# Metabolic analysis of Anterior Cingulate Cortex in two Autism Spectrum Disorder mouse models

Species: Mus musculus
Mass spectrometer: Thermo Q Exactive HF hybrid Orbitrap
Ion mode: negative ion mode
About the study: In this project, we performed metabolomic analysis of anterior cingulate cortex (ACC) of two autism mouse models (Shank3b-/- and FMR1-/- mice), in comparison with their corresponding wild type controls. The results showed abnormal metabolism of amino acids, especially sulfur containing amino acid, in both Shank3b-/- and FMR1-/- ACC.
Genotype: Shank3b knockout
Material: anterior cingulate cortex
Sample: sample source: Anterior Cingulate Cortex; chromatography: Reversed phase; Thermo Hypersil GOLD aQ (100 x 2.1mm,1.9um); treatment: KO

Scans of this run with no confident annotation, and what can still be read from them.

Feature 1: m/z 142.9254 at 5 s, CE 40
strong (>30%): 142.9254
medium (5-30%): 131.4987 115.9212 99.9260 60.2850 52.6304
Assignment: Ion formula probably C3BrN2-.

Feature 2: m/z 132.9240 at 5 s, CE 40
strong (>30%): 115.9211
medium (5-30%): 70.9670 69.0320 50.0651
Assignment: Reads as inorganic or metal-containing ion. Confidence 0.65. The spectrum may be mixed.

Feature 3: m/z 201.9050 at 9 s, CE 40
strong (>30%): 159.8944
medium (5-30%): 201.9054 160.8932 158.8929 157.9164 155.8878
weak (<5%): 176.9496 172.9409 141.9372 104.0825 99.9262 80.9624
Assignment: Reads as inorganic or metal-containing ion. Confidence 0.80.

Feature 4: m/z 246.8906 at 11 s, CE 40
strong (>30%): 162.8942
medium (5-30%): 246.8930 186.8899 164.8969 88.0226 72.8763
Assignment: Reads as inorganic or metal-containing ion. Confidence 0.65. The spectrum may be mixed.

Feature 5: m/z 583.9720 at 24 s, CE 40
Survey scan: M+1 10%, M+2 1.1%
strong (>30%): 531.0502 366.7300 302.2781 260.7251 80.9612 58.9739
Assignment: Reads as inorganic or metal-containing ion. Confidence 0.65.

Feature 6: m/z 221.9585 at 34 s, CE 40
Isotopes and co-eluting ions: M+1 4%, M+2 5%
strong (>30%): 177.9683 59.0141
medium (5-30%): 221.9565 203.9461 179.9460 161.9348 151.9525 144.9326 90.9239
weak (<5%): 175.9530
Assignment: Losses from the precursor: CO2 to 177.9683.

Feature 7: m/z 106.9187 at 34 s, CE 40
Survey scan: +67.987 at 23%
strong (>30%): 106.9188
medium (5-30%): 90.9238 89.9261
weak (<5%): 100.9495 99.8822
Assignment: Reads as inorganic or metal-containing ion. Confidence 0.65.

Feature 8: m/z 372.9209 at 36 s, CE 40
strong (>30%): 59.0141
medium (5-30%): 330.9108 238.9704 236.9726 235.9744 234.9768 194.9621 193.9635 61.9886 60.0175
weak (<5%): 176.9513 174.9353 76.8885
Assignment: Losses from the precursor: C2H2O to 330.9108.

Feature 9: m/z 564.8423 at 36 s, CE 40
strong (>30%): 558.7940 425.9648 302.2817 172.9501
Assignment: Reads as inorganic or metal-containing ion. Confidence 0.65.

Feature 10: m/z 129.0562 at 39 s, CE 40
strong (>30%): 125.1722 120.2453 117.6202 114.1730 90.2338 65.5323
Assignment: Ion formula probably C6H9O3-. A better scan would help confirm this. Some main peaks are unassigned, so the spectrum may be mixed. The spectrum may be mixed.

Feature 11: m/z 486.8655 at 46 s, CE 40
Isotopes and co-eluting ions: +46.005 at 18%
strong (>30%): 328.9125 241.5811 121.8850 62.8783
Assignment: Reads as inorganic or metal-containing ion. A better scan would help confirm this. Confidence 0.78.

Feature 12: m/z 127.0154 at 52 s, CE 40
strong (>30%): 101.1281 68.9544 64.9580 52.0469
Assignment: Ion formula probably C4H3N2O3-. Some main peaks are unassigned, so the spectrum may be mixed. The spectrum may be mixed.

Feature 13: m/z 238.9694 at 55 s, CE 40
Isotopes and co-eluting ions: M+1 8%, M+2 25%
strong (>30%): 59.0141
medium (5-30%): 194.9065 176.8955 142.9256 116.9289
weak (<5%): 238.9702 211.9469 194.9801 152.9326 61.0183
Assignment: Formula candidates: C6H7O6S2- (score 0.35, explains 39%).

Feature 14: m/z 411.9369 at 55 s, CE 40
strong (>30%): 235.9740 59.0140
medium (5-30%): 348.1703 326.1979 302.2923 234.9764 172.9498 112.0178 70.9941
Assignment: Formula candidates: C7H9Cl2N3O11P- (score 0.09, explains 68%).

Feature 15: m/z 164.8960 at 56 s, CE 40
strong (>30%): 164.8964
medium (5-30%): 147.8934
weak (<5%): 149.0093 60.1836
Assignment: Reads as inorganic or metal-containing ion. A better scan would help confirm this. Confidence 0.78.

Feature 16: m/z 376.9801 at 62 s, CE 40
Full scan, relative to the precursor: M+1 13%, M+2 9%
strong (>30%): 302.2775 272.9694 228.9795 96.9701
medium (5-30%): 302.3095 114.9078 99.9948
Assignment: Reads as inorganic or metal-containing ion. Confidence 0.65.

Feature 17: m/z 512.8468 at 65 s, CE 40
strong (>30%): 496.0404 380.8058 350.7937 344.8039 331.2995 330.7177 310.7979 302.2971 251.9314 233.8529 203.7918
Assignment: Reads as inorganic or metal-containing ion. Confidence 0.65.

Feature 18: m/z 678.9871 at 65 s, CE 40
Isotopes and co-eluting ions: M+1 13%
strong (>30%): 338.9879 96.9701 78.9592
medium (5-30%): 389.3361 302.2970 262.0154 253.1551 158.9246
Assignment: Reads as inorganic or metal-containing ion. Confidence 0.65.

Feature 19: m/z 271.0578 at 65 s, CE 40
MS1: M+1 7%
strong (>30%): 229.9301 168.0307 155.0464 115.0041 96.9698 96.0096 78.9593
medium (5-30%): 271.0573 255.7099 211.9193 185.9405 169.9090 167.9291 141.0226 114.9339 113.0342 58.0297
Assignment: No annotation.

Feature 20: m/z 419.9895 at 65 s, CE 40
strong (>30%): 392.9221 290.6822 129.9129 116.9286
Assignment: Reads as inorganic or metal-containing ion. Confidence 0.65.

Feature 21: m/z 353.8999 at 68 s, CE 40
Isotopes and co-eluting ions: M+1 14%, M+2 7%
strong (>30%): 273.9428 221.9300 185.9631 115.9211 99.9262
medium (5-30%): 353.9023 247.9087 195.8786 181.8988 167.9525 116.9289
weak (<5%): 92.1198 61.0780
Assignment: Reads as inorganic or metal-containing ion. Confidence 0.80.

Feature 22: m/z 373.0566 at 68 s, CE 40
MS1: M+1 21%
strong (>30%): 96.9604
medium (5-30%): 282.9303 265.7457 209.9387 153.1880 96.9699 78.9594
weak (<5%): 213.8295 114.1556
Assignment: Reads as inorganic or metal-containing ion. Confidence 0.80.
